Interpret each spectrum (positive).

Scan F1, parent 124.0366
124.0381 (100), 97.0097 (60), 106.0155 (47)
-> Tentative composition C4H7NNaO2+. A better scan would help confirm this. Eluted at 7.9 min.

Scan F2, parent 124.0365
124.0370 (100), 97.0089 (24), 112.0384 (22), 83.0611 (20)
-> Tentative composition C4H7NNaO2+. A better scan would help confirm this. Eluted at 8.0 min.

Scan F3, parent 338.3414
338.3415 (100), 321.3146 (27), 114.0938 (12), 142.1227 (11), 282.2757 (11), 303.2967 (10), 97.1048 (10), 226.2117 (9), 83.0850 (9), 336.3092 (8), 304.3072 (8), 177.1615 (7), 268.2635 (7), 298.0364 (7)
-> A weak lead: FA 22:1 amide, C22H43NO, [M+H]+. Eluted at 7.8 min.

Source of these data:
Sample metadata: a blank or control run
